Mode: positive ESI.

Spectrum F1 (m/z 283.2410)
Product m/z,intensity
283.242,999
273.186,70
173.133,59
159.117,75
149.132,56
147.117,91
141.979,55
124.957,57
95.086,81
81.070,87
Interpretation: Ion formula C21H31+; adduct and structure open. A better scan would help confirm this. RT = 305 s.
Ranked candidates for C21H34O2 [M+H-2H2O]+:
- C=CC1CCC2C3C(O)CC4CC(O)CCC4(C)C3CCC12C: 0.13
- C=CC1CCC2C3CCC4CC(O)CCC4(C)C3CC(O)C12C: 0.07
- none of these: 0.80
Fragment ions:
- 283.242 = precursor
- 173.133 = C13H17+ (loss of C8H14)
- 159.117 = C12H15+ (loss of C9H16)
- 149.132 = C11H17+ (loss of C10H14)
- 147.117 = C11H15+ (loss of C10H16)
- 95.086 = C7H11+ (loss of C14H20)
- 81.070 = C6H9+

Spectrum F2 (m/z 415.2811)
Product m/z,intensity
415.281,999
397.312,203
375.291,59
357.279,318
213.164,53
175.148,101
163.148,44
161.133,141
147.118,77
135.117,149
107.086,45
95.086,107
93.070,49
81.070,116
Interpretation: Likely ChenoDeoxyCholic acid, CC(CCC(=O)O)C1CCC2C3C(O)CC4CC(O)CCC4(C)C3CCC12C or a close isomer (C24H40O4, [M+Na]+). Class: Steroids and steroid derivatives. RT = 306 s.
Fragment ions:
- 415.281 = precursor
- 375.291 = C24H39O3+ (loss of HNaO)
- 357.279 = C24H37O2+ (loss of H3NaO2)
- 213.164 = C16H21+
- 175.148 = C13H19+
- 163.148 = C12H19+
- 161.133 = C12H17+
- 147.118 = C11H15+
- 135.117 = C10H15+
- 107.086 = C8H11+
- 95.086 = C7H11+
- 93.070 = C7H9+
- 81.070 = C6H9+

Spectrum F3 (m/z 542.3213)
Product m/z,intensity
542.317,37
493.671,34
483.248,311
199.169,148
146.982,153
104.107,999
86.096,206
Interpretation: C26H50NNaO7P+; most likely C26H50NO7P as [M+Na]+. No structure assigned. RT = 361 s.
Fragment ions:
- 542.317 = precursor
- 483.248 = C23H41NaO7P+ (loss of C3H9N)
- 199.169 = C12H23O2+
- 146.982 = C2H5NaO4P+
- 104.107 = C5H14NO+
- 86.096 = C5H12N+

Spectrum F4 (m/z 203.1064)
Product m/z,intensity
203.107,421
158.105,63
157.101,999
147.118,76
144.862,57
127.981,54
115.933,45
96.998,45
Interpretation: Losses from the precursor: CH2O2 to 157.101. Small ions: 157.101 C12H13+. Candidate ion formulas, none certain: C13H15O2+ 0.77. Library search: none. RT = 314 s

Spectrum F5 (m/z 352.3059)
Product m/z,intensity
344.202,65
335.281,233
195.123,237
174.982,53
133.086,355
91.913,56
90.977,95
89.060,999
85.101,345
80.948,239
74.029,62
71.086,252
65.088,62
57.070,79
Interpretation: [M+NH4]+ of C18H38O5; a weak lead is 2-[2-[2-(2-decoxyethoxy)ethoxy]ethoxy]ethanol, CCCCCCCCCCOCCOCCOCCOCCO or something close to it. Class: Organooxygen compounds. RT = 380 s.
Ranked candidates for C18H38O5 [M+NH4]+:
- 2-[2-[2-(2-decoxyethoxy)ethoxy]ethoxy]ethanol, CCCCCCCCCCOCCOCCOCCOCCO: 0.61
- 2-[2-[2-[2-(8-methylnonoxy)ethoxy]ethoxy]ethoxy]ethanol, CC(C)CCCCCCCOCCOCCOCCOCCO: 0.07
- none of these: 0.32
Fragment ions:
- 335.281 = C18H39O5+ (loss of NH3)
- 195.123 = C8H19O5+ (loss of C10H23N)
- 85.101 = C6H13+
- 71.086 = C5H11+
- 57.070 = C4H9+

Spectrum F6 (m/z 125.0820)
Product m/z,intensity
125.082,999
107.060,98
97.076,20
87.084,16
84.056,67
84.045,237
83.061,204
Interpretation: Tentative composition C5H9N4+. RT = 526 s

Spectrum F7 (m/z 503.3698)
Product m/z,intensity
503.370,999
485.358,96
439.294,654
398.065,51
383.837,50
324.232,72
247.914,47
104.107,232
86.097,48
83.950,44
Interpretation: Small ions: 104.107 C5H14NO+, 86.097 C5H12N+. Candidate ion formulas, none certain: C26H51N2O7+ 0.23. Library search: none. RT = 356 s

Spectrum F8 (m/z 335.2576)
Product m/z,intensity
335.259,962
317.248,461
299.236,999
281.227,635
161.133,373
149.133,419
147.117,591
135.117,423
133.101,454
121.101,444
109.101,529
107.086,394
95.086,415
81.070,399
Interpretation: [M+H]+ of C21H34O3; a weak lead is 11-Keto-pregnanediol, CC(O)C1CCC2C3CCC4CC(O)CCC4(C)C3C(=O)CC12C or something close to it. Class: Steroids and steroid derivatives. RT = 296 s.
Ranked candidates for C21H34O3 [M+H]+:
- 11-Keto-pregnanediol, CC(O)C1CCC2C3CCC4CC(O)CCC4(C)C3C(=O)CC12C: 0.11
- none of these: 0.89
Fragment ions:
- 335.259 = precursor
- 317.248 = C21H33O2+ (loss of H2O)
- 299.236 = C21H31O+ (loss of 2 H2O)
- 281.227 = C21H29+ (loss of 3 H2O)
- 161.133 = C12H17+ (loss of C9H18O3)
- 149.133 = C11H17+ (loss of C10H18O3)
- 147.117 = C11H15+ (loss of C10H20O3)
- 135.117 = C10H15+
- 133.101 = C10H13+
- 121.101 = C9H13+
- 109.101 = C8H13+
- 107.086 = C8H11+
- 95.086 = C7H11+
- 81.070 = C6H9+

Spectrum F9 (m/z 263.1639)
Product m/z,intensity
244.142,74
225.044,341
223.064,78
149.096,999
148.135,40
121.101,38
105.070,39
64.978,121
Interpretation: C16H23O3+; most likely C16H22O3 as [M+H]+. No structure assigned. RT = 352 s.
Ranked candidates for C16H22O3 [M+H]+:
- CC(=CCc1c(O)cc(C)c(C)c1C)CCC(=O)O: 0.06
- Cc1cc(C)c2c(c1C)OC(C)(CCC(=O)O)CC2 (in silico): 0.04
- none of these: 0.90
Fragment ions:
- 149.096 = C10H13O+ (loss of C6H10O2)

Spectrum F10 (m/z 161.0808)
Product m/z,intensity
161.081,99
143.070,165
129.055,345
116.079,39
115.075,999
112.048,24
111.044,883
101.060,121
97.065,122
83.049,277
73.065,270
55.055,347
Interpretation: [M+H]+ of C7H12O4; best candidate, uncertain: Methyl hexanedioate, COC(=O)CCCCC(=O)O. RT = 418 s.
Ranked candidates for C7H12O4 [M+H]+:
- Methyl hexanedioate, COC(=O)CCCCC(=O)O: 0.54
- pimelic acid, O=C(O)CCCCCC(=O)O: 0.07
- none of these: 0.39
Fragment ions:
- 161.081 = precursor
- 143.070 = C7H11O3+ (loss of H2O)
- 129.055 = C6H9O3+ (loss of CH4O)
- 115.075 = C6H11O2+ (loss of CH2O2)
- 111.044 = C6H7O2+ (loss of CH6O2)
- 101.060 = C5H9O2+ (loss of C2H4O2)
- 97.065 = C6H9O+ (loss of CH2O2 + H2O)
- 83.049 = C5H7O+ (loss of C2H6O3)
- 73.065 = C4H9O+ (loss of C3H4O3)
- 55.055 = C4H7+ (loss of C3H6O4)

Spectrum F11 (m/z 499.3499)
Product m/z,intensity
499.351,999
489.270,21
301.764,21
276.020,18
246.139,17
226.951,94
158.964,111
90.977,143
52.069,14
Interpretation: Ion formula C28H48N2NaO4+; adduct and structure open. This ion alone may not settle the call. RT = 429 s

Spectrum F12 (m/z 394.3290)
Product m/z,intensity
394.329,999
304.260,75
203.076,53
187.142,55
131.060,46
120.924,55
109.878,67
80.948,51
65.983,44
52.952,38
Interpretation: Ion formula C22H45NNaO3+; adduct and structure open. This ion alone may not settle the call. RT = 388 s

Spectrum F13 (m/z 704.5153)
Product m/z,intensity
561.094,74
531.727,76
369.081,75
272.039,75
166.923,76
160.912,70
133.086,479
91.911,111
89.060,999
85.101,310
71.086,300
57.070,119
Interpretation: [M+NH4]+ of C34H70O13; a weak lead is CCCCCCCCCCOCCOCCOCCOCCOCCOCCOCCOCCOCCOCCOCCOCCO or something close to it. Class: Organooxygen compounds. RT = 376 s.
Ranked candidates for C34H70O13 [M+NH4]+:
- CCCCCCCCCCOCCOCCOCCOCCOCCOCCOCCOCCOCCOCCOCCOCCO: 0.54
- none of these: 0.46
Fragment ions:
- 133.086 = C6H13O3+
- 89.060 = C4H9O2+
- 85.101 = C6H13+
- 71.086 = C5H11+
- 57.070 = C4H9+

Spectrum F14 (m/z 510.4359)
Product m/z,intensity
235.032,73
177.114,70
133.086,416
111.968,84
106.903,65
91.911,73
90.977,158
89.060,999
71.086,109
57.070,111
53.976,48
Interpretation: [M+NH4]+ of C27H56O7; a weak lead is CCCCCCCCCCCCCCCOCCOCCOCCOCCOCCOCCO or something close to it. Class: Organooxygen compounds. RT = 495 s.
Ranked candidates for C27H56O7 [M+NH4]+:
- CCCCCCCCCCCCCCCOCCOCCOCCOCCOCCOCCO: 0.62
- none of these: 0.38
Fragment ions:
- 71.086 = C5H11+
- 57.070 = C4H9+

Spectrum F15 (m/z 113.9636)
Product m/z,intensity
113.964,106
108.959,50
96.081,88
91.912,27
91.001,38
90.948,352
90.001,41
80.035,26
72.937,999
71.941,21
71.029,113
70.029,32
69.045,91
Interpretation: Probably not a sample metabolite as such: iron adduct ion, FeC2H4NO+. RT = 475 s

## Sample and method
Species: Rattus norvegicus
Instrument: Q Exactive
Preparation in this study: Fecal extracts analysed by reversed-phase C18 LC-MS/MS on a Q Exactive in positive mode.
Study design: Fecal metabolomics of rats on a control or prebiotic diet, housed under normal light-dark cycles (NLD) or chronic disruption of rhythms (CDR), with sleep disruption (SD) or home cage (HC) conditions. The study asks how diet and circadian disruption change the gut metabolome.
Setting: chronic disruption of rhythms
Material: feces
Treatment: prebiotic diet
Study: ONR Primary - Rat - fecal
MassIVE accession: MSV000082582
